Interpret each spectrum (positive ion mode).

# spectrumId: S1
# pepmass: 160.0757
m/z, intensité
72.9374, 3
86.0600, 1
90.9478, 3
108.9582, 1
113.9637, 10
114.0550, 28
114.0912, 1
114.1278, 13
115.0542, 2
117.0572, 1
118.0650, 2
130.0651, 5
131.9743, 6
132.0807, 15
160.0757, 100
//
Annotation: Ion C10H10NO+, likely [M+H]+ of C10H9NO; structure open. Elutes at 3.3 min.

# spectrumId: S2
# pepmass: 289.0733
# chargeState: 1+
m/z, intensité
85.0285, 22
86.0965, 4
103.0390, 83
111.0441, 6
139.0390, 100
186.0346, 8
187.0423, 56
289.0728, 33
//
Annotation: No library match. Ranked ion formulas (unconfirmed): C14H14N2O3P+ 0.21. Fragments with one fitting formula: 139.0390 C7H7O3+, 111.0441 C6H7O2+, 103.0390 C4H7O3+, 85.0285 C4H5O2+. Elutes at 3.3 min.

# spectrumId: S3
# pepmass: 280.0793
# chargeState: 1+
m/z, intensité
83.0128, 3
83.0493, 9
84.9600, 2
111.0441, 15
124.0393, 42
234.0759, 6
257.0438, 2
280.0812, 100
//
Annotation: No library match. Ranked ion formulas (unconfirmed): C6H19NO9P+ 0.54; C11H15NNaO6+ 0.11. If C6H19NO9P+: peaks explained: 124.0393 C6H6NO2+, 111.0441 C6H7O2+, 83.0493 C5H7O+, 83.0128 C4H3O2+. Elutes at 3.4 min.

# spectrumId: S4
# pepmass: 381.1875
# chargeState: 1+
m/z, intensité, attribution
70.0654, 21, C4H8N+
81.0338, 7, C5H5O+
84.0446, 6, C4H6NO+
86.0966, 24, C5H12N+
97.0286, 6, C5H5O2+
110.0601, 5, C6H8NO+
122.0601, 4, C7H8NO+
132.1020, 10, C6H14NO2+
138.0551, 9, C7H8NO2+
141.1021, 8, C7H13N2O+
155.1181, 4, C8H15N2O+
169.0968, 7, C8H13N2O2+
173.1284, 14, C8H17N2O2+
183.1127, 5, C9H15N2O2+
201.1235, 12, C9H17N2O3+
210.1122, 9, 
213.1231, 10, C10H17N2O3+
219.1341, 12, C9H19N2O4+
251.1387, 6, C13H19N2O3+
279.1345, 6, C14H19N2O4+
297.1440, 100, C14H21N2O5+ loss of CH8O4
327.1551, 13, C15H23N2O6+ loss of 3 H2O
345.1657, 13, C15H25N2O7+ loss of 2 H2O
363.1756, 7, C15H27N2O8+ loss of H2O
//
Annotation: Ion C15H29N2O9+, likely [M+H]+ of C15H28N2O9; structure open. Class: Carboxylic acids and derivatives. Estimated probability 0.90. Elutes at 3.4 min.

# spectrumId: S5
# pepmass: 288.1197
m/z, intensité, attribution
74.0603, 62, C3H8NO+
76.0395, 20, C2H6NO2+
84.0445, 49, C4H6NO+
86.0966, 6, C5H12N+
98.0603, 4, C5H8NO+
100.0395, 5, C4H6NO2+
112.0757, 12, C6H10NO+
139.0867, 15, C7H11N2O+
140.0706, 100, C7H10NO2+
146.0448, 8, C5H8NO4+
150.0553, 5, C8H8NO2+
159.0762, 7, C6H11N2O3+
167.0815, 21, C8H11N2O2+
168.0655, 10, C8H10NO3+
169.0605, 8, C7H9N2O3+
177.0871, 13, C6H13N2O4+
185.0921, 59, C8H13N2O3+
195.0401, 10, C8H7N2O4+ loss of C3H11NO2
195.0761, 8, C9H11N2O3+ loss of C2H7NO3
213.0547, 5, 
213.0870, 40, C9H13N2O4+ loss of C2H5NO2
222.0764, 10, 
270.1085, 6, C11H16N3O5+ loss of H2O
//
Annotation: Ion formula probably C11H18N3O6+. Estimated probability 0.55. Elutes at 3.4 min.

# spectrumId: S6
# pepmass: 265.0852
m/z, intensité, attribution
70.0291, 86, C3H4NO+
74.0240, 42, C2H4NO2+
87.0264, 5, C4H7S+
88.0396, 7, C3H6NO2+
98.0598, 7, C5H8NO+
102.0550, 10, C4H8NO2+
104.0529, 96, C4H10NS+
110.0601, 6, C6H8NO+
111.0442, 5, C6H7O2+
125.0707, 6, C6H9N2O+
126.0549, 8, C6H8NO2+
133.0318, 71, C5H9O2S+
144.0656, 10, C6H10NO3+
150.0585, 91, C5H12NO2S+
154.0500, 23, C7H8NO3+
171.0766, 100, C7H11N2O3+ loss of C2H6O2S
217.0826, 9, C8H13N2O5+ loss of CH4S
219.0800, 41, C8H15N2O3S+ loss of CH2O2
265.0854, 35, C9H17N2O5S+ (precursor)
//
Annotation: Likely CSCCC(NC(=O)CC(N)C(=O)O)C(=O)O (C9H16N2O5S, [M+H]+). Estimated probability 0.78. Elutes at 3.9 min.
Structure candidates for C9H16N2O5S [M+H]+, most likely first: CSCCC(NC(=O)CC(N)C(=O)O)C(=O)O: 0.78 | none of these: 0.22

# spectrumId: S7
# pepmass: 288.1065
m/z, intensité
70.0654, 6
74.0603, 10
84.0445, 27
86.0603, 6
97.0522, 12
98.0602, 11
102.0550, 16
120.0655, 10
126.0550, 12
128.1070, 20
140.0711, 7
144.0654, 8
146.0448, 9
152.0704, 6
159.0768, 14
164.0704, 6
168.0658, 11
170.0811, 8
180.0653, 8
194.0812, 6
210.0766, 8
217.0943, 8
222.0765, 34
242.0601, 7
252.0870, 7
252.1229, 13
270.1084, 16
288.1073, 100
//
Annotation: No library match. No formula scored well. Losses from the precursor: C6H10O5 to 126.0550. Fragments with one fitting formula: 170.0811 C8H12NO3+, 168.0658 C8H10NO3+, 159.0768 C6H11N2O3+, 152.0704 C8H10NO2+, 146.0448 C5H8NO4+, 144.0654 C6H10NO3+, 140.0711 C7H10NO2+, 128.1070 C7H14NO+, 126.0550 C6H8NO2+, 120.0655 C4H10NO3+, 102.0550 C4H8NO2+, 98.0602 C5H8NO+, 86.0603 C4H8NO+, 84.0445 C4H6NO+, 74.0603 C3H8NO+, 70.0654 C4H8N+. Commonly read as 84.0445 (glutamate or glutamine fragment), 70.0654 (proline immonium), though other structures fit. Elutes at 3.9 min.

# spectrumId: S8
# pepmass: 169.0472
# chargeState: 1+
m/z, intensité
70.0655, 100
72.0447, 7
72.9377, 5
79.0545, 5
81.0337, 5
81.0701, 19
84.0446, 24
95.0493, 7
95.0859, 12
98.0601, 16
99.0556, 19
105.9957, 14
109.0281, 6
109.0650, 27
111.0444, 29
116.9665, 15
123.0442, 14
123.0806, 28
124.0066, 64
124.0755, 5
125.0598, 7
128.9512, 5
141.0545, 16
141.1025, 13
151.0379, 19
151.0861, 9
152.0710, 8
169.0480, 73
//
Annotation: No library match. No formula scored well. Losses from the precursor: H2O to 151.0379. Fragments with one fitting formula: 99.0556 C4H7N2O+. Elutes at 4.0 min.

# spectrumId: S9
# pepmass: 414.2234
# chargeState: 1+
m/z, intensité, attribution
102.0550, 4, C4H8NO2+
108.0808, 9, C7H10N+
120.0809, 12, C8H10N+
146.0966, 5, C10H12N+
158.0967, 6, C11H12N+
163.1079, 25, C6H15N2O3+
192.1021, 6, C11H14NO2+
234.1125, 17, C13H16NO3+
252.1231, 100, C13H18NO4+
414.2246, 12, C19H32N3O7+ (precursor)
//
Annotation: Ion formula probably C19H32N3O7+. Estimated probability 0.59. Elutes at 4.2 min.

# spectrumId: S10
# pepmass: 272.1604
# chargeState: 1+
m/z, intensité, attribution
70.0655, 100, C4H8N+
72.0811, 7, C4H10N+
169.1337, 46, C9H17N2O+
175.1080, 4, C7H15N2O3+ loss of C5H7NO
197.1287, 20, C10H17N2O2+ loss of C2H5NO2
272.1598, 10, C12H22N3O4+ (precursor)
//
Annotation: [M+H]+ of C12H21N3O4; probably Pro-Val-Gly, CC(C)C(NC(=O)C1CCCN1)C(=O)NCC(=O)O or a near isomer. Class: Carboxylic acids and derivatives. Estimated probability 0.80. Elutes at 4.3 min.
Structure candidates for C12H21N3O4 [M+H]+, most likely first: Pro-Val-Gly, CC(C)C(NC(=O)C1CCCN1)C(=O)NCC(=O)O: 0.80 | none of these: 0.20

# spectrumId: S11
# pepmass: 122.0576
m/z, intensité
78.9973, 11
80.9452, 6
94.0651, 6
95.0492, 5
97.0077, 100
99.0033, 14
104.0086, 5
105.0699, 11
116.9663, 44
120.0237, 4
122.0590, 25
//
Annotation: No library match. No formula scored well. Elutes at 4.4 min.

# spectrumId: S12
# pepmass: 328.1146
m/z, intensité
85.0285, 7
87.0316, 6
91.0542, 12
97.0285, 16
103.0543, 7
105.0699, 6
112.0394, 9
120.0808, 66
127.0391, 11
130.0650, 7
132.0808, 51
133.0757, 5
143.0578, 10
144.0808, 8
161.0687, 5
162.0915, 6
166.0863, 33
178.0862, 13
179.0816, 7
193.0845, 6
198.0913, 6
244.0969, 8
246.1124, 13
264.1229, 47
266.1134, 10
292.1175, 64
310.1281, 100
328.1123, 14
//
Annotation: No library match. No formula scored well. Fragments with one fitting formula: 144.0808 C10H10N+, 133.0757 C8H9N2+, 132.0808 C9H10N+, 130.0650 C9H8N+, 127.0391 C6H7O3+, 120.0808 C8H10N+, 112.0394 C5H6NO2+, 105.0699 C8H9+, 103.0543 C8H7+, 97.0285 C5H5O2+, 91.0542 C7H7+, 85.0285 C4H5O2+. Commonly read as 120.0808 (phenylalanine immonium), though other structures fit. Elutes at 4.5 min.

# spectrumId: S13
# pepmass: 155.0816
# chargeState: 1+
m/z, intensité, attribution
70.0655, 27, C4H8N+ loss of C3H3NO2
71.0130, 1, C3H3O2+ loss of C4H8N2
72.9374, 5, 
81.0700, 2, C6H9+ loss of CH2N2O2
82.0653, 11, C5H8N+ loss of C2H3NO2
85.0397, 2, C3H5N2O+ loss of C4H6O
90.9478, 3, 
95.0494, 2, C6H7O+ loss of CH4N2O
98.0601, 2, C5H8NO+ loss of C2H3NO
99.0917, 7, C5H11N2+ loss of C2O2
108.9583, 1, 
109.0647, 2, 
109.1011, 1, 
110.0600, 1, C6H8NO+ loss of CH3NO
111.0441, 1, C6H7O2+ loss of CH4N2
111.0554, 3, C5H7N2O+ loss of C2H4O
113.9638, 6, 
127.0390, 1, 
127.0866, 21, C6H11N2O+ loss of CO
131.9742, 4, 
137.0597, 2, 
149.9618, 1, 
155.0815, 100, C7H11N2O2+ (precursor)
//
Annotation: [M+H]+ of C7H10N2O2; probably Cyclo-prolylglycine, O=C1NCC(=O)N2CCCC12 or a near isomer. Class: Carboxylic acids and derivatives. Estimated probability 0.88. Elutes at 4.5 min.
Structure candidates for C7H10N2O2 [M+H]+, most likely first: Cyclo-prolylglycine, O=C1NCC(=O)N2CCCC12: 0.88 | none of these: 0.12

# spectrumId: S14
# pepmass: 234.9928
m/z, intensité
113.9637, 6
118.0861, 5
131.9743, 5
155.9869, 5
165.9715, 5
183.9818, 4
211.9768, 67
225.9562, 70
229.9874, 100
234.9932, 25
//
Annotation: Reads as inorganic or metal-containing ion. Estimated probability 0.80. Elutes at 4.5 min.

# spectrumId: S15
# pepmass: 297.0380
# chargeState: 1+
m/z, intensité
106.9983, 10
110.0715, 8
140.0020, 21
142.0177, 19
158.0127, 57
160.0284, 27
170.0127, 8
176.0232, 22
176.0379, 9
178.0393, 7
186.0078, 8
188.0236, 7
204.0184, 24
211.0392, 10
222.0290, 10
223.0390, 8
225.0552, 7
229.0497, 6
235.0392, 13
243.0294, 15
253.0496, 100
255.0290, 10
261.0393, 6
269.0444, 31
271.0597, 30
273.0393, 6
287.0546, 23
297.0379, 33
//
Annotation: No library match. Ranked ion formulas (unconfirmed): C11H10ClN4O4+ 0.15. Losses from the precursor: CO to 269.0444. Fragments with one fitting formula: 110.0715 C5H8N3+. Elutes at 4.7 min.

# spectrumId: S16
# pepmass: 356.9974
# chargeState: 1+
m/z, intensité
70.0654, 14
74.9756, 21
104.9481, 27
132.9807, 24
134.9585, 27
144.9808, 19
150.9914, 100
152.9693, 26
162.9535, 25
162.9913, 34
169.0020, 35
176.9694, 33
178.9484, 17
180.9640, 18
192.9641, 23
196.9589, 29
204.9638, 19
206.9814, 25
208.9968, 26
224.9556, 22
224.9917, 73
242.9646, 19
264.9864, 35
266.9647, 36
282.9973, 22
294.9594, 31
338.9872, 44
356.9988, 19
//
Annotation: Reads as inorganic or metal-containing ion. Estimated probability 0.65. Elutes at 5.0 min.

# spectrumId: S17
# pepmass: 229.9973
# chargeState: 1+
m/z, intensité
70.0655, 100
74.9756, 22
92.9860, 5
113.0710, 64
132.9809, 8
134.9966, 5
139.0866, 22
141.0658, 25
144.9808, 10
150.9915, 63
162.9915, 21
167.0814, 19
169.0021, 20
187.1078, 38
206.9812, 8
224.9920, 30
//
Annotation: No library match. No formula scored well. Elutes at 5.3 min.

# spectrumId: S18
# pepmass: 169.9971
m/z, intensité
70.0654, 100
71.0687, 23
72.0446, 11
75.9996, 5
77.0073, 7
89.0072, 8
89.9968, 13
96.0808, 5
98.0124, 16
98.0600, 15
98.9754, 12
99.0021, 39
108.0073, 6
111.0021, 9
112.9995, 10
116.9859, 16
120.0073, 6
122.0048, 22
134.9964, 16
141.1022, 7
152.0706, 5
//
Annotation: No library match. No formula scored well. Elutes at 5.3 min.

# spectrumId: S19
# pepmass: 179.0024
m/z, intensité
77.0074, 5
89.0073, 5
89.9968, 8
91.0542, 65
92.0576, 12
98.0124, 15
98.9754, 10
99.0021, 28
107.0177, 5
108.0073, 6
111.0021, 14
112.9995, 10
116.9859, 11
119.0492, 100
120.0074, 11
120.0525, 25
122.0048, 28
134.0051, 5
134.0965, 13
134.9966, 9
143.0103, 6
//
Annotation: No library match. No formula scored well. Elutes at 5.3 min.

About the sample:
Organism or sample type: Ampelomyces
Acquired on: Q Exactive
Study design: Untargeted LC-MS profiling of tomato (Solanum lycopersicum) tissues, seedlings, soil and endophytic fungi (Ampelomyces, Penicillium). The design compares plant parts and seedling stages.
Sample metadata: method: Scherzo column, positive ESI, Q Exactive; extract: methanol-water (1:1); time: 1 month; material: fungal Filtrate
Study: Tomato Endophyte Positive Mode
Repository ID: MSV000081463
